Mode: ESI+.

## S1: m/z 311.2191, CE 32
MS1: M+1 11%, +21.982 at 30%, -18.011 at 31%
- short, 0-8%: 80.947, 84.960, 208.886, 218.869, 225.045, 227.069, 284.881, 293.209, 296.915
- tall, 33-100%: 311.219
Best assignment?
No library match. No formula scored well. Neutral losses: H2O to 293.209. Retention 13.9 min.

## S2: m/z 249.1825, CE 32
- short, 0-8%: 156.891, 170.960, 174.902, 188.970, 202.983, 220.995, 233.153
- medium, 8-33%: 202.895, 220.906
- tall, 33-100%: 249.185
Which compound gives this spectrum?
Likely inorganic or metal-containing ion. The spectrum may be mixed. Retention 13.9 min.

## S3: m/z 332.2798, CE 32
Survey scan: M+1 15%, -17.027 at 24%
- medium, 8-33%: 58.065 [C3H8N+], 84.959, 88.076 [C4H10NO+], 98.984, 218.870, 270.283, 302.791
- tall, 33-100%: 91.054 [C7H7+], 240.268 [C16H34N+], 277.106
Identity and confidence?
Ion formula probably C18H38NO4+. Retention 13.9 min.

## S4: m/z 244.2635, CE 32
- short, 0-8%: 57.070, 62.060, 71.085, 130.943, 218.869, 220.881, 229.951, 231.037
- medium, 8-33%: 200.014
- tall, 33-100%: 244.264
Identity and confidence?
C15H34NO+; most likely C15H33NO as [M+H]+. No structure assigned. The spectrum may be mixed. Retention 13.9 min.

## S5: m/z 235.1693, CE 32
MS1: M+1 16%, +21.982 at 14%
- short, 0-8%: 123.045 [C7H7O2+]
- medium, 8-33%: 57.070 [C4H9+], 179.107 [C11H15O2+]
- tall, 33-100%: 235.169 [precursor]
Annotation?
[M+H]+ of C15H22O2, probably 3,5-Ditert-butyl-4-hydroxybenzaldehyde, CC(C)(C)c1cc(C=O)cc(C(C)(C)C)c1O. Retention 13.9 min.
Chance of each structure for C15H22O2 [M+H]+: 3,5-Ditert-butyl-4-hydroxybenzaldehyde, CC(C)(C)c1cc(C=O)cc(C(C)(C)C)c1O 0.88 | 3,5-Di-tert-butylsalicylaldehyde, CC(C)(C)c1cc(C=O)c(O)c(C(C)(C)C)c1 0.06 | other 0.06

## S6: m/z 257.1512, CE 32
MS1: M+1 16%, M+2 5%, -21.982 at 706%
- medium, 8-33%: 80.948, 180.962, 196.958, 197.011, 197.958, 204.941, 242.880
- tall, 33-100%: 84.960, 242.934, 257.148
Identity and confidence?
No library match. No formula scored well. Retention 13.9 min.

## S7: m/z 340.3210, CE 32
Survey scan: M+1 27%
- short, 0-8%: 55.054, 69.070 [C5H9+], 81.070, 83.085, 95.086, 97.101, 100.112, 121.102
- tall, 33-100%: 281.248 [C18H33O2+], 340.321 [precursor]
Annotation?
Likely the lipid FA 16:1 ester of choline (C21H42NO2, [M]+). Retention 13.9 min.

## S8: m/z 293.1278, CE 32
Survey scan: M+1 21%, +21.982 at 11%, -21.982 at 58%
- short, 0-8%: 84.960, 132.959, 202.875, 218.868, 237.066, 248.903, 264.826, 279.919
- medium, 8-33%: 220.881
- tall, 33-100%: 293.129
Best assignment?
Likely inorganic or metal-containing ion. Retention 13.9 min.

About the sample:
Species: Homo sapiens
MS platform: Thermo Q Exactive HF-X Orbitrap
Study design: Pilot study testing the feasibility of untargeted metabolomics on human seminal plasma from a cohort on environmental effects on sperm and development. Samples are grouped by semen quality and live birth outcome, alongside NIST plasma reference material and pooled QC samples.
Material: NIST SRM 1950 blood plasma
Run type: standard
Sample: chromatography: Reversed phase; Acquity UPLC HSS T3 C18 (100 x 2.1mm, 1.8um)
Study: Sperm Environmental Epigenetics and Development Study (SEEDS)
